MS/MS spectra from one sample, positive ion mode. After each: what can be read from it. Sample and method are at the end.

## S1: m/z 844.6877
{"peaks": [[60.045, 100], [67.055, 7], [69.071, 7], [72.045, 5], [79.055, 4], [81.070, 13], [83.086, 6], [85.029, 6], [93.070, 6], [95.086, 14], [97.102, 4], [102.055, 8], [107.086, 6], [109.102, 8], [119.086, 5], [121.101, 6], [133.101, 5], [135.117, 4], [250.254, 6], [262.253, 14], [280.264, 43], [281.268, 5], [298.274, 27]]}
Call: By mass alone: 109.102 C8H13+, 107.086 C8H11+, 102.055 C4H8NO2+, 95.086 C7H11+, 93.070 C7H9+, 85.029 C4H5O2+, 83.086 C6H11+, 81.070 C6H9+, 72.045 C3H6NO+, 69.071 C5H9+, 67.055 C5H7+. No formula scored well. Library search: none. Eluted at 496 s.

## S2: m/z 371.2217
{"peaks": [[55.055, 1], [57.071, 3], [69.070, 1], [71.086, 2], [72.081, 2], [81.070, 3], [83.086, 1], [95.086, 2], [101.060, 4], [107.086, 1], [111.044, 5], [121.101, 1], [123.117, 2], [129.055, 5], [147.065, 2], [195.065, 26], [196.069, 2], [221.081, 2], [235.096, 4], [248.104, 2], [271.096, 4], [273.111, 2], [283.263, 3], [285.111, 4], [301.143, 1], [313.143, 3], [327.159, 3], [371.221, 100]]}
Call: By mass alone: 147.065 C6H11O4+, 129.055 C6H9O3+, 111.044 C6H7O2+, 107.086 C8H11+, 101.060 C5H9O2+, 95.086 C7H11+, 81.070 C6H9+, 72.081 C4H10N+, 71.086 C5H11+, 69.070 C5H9+. No formula scored well. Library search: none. Eluted at 497 s.

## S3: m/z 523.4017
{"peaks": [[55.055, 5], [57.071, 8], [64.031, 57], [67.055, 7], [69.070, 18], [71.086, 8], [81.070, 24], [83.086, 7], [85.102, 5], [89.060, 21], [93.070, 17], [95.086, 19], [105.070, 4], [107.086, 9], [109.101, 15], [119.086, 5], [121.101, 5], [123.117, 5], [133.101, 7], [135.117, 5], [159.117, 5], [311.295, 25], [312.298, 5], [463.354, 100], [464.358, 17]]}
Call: By mass alone: 109.101 C8H13+, 107.086 C8H11+, 95.086 C7H11+, 93.070 C7H9+, 89.060 C4H9O2+, 85.102 C6H13+, 83.086 C6H11+, 81.070 C6H9+, 71.086 C5H11+, 69.070 C5H9+, 67.055 C5H7+. No formula scored well. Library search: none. Eluted at 497 s.

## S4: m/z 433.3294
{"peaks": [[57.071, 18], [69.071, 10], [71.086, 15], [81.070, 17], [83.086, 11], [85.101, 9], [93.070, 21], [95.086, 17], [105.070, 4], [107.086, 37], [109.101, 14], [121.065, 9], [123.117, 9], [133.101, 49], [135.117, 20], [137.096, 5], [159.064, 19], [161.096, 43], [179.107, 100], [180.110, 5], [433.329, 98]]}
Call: By mass alone: 121.065 C8H9O+, 109.101 C8H13+, 107.086 C8H11+, 95.086 C7H11+, 93.070 C7H9+, 85.101 C6H13+, 83.086 C6H11+, 81.070 C6H9+, 71.086 C5H11+, 69.071 C5H9+, 57.071 C4H9+. No formula scored well. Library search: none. Eluted at 497 s.

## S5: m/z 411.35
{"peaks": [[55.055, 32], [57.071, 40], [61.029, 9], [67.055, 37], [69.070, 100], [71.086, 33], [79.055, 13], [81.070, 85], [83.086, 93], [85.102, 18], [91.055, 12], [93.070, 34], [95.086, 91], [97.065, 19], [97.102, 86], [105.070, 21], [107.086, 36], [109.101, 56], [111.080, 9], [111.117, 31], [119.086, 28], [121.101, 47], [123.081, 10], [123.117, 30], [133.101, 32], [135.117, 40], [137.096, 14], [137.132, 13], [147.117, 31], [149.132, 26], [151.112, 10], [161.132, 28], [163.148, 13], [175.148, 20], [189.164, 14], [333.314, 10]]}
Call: By mass alone: 163.148 C12H19+, 161.132 C12H17+, 151.112 C10H15O+, 149.132 C11H17+, 137.132 C10H17+, 123.081 C8H11O+, 119.086 C9H11+, 111.117 C8H15+, 111.080 C7H11O+, 109.101 C8H13+, 107.086 C8H11+, 105.070 C8H9+, 97.102 C7H13+, 97.065 C6H9O+, 95.086 C7H11+, 93.070 C7H9+, 91.055 C7H7+, 85.102 C6H13+, 83.086 C6H11+, 81.070 C6H9+, 79.055 C6H7+, 71.086 C5H11+, 69.070 C5H9+, 67.055 C5H7+, 61.029 C2H5O2+. No formula scored well. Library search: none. Eluted at 498 s.

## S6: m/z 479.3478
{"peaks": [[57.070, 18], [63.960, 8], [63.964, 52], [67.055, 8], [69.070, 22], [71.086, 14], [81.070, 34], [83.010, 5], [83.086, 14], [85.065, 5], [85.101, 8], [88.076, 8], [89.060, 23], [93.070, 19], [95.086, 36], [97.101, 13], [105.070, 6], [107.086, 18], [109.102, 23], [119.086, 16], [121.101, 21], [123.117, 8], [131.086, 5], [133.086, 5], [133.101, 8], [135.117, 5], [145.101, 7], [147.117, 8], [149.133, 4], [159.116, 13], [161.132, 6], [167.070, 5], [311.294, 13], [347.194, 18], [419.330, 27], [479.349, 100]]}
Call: By mass alone: 159.116 C12H15+, 149.133 C11H17+, 145.101 C11H13+, 131.086 C10H11+, 119.086 C9H11+, 109.102 C8H13+, 107.086 C8H11+, 105.070 C8H9+, 97.101 C7H13+, 95.086 C7H11+, 93.070 C7H9+, 89.060 C4H9O2+, 88.076 C4H10NO+, 85.101 C6H13+, 85.065 C5H9O+, 83.086 C6H11+, 81.070 C6H9+, 71.086 C5H11+, 69.070 C5H9+, 67.055 C5H7+, 57.070 C4H9+. No formula scored well. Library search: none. Eluted at 498 s.

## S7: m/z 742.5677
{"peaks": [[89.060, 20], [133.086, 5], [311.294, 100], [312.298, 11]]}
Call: By mass alone: 89.060 C4H9O2+. No formula scored well. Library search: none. Eluted at 499 s.

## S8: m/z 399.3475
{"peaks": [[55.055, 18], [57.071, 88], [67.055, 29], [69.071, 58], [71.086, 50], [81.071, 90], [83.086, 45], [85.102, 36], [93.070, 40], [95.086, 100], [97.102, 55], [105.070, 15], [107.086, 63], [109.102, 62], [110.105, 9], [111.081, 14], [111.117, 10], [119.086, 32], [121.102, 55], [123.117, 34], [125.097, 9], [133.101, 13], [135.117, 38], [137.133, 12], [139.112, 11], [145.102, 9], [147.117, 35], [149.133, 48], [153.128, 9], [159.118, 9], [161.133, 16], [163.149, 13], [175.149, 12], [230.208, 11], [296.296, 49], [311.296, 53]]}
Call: By mass alone: 163.149 C12H19+, 161.133 C12H17+, 153.128 C10H17O+, 149.133 C11H17+, 145.102 C11H13+, 139.112 C9H15O+, 137.133 C10H17+, 119.086 C9H11+, 111.117 C8H15+, 111.081 C7H11O+, 109.102 C8H13+, 107.086 C8H11+, 105.070 C8H9+, 97.102 C7H13+, 95.086 C7H11+, 93.070 C7H9+, 85.102 C6H13+, 83.086 C6H11+, 81.071 C6H9+, 71.086 C5H11+. No formula scored well. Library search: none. Eluted at 500 s.

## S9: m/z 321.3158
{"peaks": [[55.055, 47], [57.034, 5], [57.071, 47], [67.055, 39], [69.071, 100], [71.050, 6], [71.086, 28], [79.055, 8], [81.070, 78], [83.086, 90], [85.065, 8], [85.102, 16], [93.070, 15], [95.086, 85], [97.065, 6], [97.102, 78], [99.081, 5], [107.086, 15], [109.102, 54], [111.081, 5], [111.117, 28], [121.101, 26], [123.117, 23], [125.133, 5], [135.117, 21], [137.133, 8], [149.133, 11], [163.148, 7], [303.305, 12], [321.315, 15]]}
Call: By mass alone: 163.148 C12H19+, 149.133 C11H17+, 137.133 C10H17+, 125.133 C9H17+, 111.117 C8H15+, 109.102 C8H13+, 107.086 C8H11+, 97.102 C7H13+, 97.065 C6H9O+, 95.086 C7H11+, 93.070 C7H9+, 85.102 C6H13+, 85.065 C5H9O+, 83.086 C6H11+, 81.070 C6H9+, 79.055 C6H7+. No formula scored well. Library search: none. Eluted at 500 s.

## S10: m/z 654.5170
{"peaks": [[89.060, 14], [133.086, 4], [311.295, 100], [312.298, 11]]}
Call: By mass alone: 89.060 C4H9O2+. No formula scored well. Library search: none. Eluted at 500 s.

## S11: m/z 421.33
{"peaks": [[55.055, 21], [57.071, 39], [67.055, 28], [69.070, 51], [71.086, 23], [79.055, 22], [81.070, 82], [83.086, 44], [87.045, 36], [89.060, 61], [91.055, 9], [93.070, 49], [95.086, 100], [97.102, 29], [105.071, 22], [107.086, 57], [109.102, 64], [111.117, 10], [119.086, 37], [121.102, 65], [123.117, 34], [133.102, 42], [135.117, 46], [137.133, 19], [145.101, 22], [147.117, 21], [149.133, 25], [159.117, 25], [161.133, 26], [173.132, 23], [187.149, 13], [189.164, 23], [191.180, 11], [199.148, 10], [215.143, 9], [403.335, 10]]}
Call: By mass alone: 173.132 C13H17+, 161.133 C12H17+, 159.117 C12H15+, 149.133 C11H17+, 145.101 C11H13+, 137.133 C10H17+, 119.086 C9H11+, 111.117 C8H15+, 109.102 C8H13+, 107.086 C8H11+, 105.071 C8H9+, 97.102 C7H13+, 95.086 C7H11+, 93.070 C7H9+, 91.055 C7H7+, 87.045 C4H7O2+, 81.070 C6H9+, 69.070 C5H9+. No formula scored well. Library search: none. Eluted at 500 s.

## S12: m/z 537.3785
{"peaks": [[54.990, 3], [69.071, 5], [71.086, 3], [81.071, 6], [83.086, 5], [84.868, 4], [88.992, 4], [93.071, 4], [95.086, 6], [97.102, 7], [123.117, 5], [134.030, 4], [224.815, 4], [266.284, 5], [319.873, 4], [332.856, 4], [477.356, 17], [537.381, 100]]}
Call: By mass alone: 93.071 C7H9+, 83.086 C6H11+, 69.071 C5H9+. No formula scored well. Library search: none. Eluted at 502 s.

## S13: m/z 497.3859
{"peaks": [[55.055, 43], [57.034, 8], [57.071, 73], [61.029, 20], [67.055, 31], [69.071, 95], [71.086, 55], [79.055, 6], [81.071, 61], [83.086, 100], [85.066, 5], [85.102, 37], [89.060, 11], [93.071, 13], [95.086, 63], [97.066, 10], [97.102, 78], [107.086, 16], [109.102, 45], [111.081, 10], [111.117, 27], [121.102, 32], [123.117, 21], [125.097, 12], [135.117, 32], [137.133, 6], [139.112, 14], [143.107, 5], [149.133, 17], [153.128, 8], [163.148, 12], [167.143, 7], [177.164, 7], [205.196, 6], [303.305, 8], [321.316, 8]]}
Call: By mass alone: 167.143 C11H19O+, 163.148 C12H19+, 153.128 C10H17O+, 149.133 C11H17+, 143.107 C8H15O2+, 139.112 C9H15O+, 137.133 C10H17+, 125.097 C8H13O+, 111.117 C8H15+, 111.081 C7H11O+, 109.102 C8H13+, 107.086 C8H11+, 97.102 C7H13+, 89.060 C4H9O2+. No formula scored well. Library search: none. Eluted at 502 s.

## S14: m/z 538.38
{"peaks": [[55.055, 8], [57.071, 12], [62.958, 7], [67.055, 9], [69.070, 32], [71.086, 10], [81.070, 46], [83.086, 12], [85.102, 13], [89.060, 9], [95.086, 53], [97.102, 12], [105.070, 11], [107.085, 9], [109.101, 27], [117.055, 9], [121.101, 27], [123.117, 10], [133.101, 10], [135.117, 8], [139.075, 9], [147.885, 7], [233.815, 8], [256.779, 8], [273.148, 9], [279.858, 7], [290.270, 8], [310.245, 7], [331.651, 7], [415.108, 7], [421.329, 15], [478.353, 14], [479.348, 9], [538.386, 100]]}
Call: By mass alone: 117.055 C5H9O3+, 109.101 C8H13+, 107.085 C8H11+, 105.070 C8H9+, 97.102 C7H13+, 95.086 C7H11+, 85.102 C6H13+, 83.086 C6H11+, 81.070 C6H9+, 69.070 C5H9+, 67.055 C5H7+, 55.055 C4H7+. No formula scored well. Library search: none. Eluted at 503 s.

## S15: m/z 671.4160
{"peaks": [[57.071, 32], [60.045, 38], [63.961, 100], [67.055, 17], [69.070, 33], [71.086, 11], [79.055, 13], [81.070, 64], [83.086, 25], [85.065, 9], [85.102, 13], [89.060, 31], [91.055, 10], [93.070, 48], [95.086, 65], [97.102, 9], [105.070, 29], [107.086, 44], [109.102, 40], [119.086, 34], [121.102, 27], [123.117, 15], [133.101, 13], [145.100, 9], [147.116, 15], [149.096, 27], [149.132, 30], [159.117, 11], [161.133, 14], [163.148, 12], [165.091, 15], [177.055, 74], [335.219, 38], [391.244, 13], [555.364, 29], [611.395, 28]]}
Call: By mass alone: 163.148 C12H19+, 161.133 C12H17+, 159.117 C12H15+, 149.132 C11H17+, 149.096 C10H13O+, 119.086 C9H11+, 109.102 C8H13+, 107.086 C8H11+, 105.070 C8H9+, 97.102 C7H13+, 95.086 C7H11+, 93.070 C7H9+, 91.055 C7H7+, 89.060 C4H9O2+, 85.102 C6H13+, 85.065 C5H9O+, 83.086 C6H11+, 81.070 C6H9+, 79.055 C6H7+, 71.086 C5H11+, 69.070 C5H9+, 67.055 C5H7+, 60.045 C2H6NO+. No formula scored well. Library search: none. Eluted at 503 s.

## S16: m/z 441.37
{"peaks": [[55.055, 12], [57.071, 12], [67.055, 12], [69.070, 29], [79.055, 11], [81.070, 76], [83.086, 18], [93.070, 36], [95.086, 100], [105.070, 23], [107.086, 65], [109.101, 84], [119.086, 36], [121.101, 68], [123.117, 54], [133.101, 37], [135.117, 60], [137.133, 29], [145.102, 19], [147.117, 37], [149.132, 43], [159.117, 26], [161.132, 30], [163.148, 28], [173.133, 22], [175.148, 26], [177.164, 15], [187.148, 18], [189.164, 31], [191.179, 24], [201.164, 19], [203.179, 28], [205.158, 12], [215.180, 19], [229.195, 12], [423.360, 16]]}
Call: By mass alone: 173.133 C13H17+, 163.148 C12H19+, 161.132 C12H17+, 159.117 C12H15+, 149.132 C11H17+, 145.102 C11H13+, 137.133 C10H17+, 119.086 C9H11+, 109.101 C8H13+, 107.086 C8H11+, 105.070 C8H9+, 95.086 C7H11+, 93.070 C7H9+, 83.086 C6H11+, 81.070 C6H9+, 79.055 C6H7+, 69.070 C5H9+, 67.055 C5H7+, 57.071 C4H9+, 55.055 C4H7+. No formula scored well. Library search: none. Eluted at 503 s.

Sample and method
Species: Euphorbiaceae
Mass spectrometer: Q-Exactive Plus
Study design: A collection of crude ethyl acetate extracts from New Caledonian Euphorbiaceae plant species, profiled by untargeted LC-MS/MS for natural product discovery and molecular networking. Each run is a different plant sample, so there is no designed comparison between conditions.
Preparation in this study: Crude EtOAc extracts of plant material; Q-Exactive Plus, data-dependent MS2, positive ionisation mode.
Material: plant crude extract
Setting: New Caledonia
Method: Q-Exactive Plus, ddMS2, positive mode
Extract: ethyl acetate
Project: New Caledonian Euphorbiaceae part1
Accession: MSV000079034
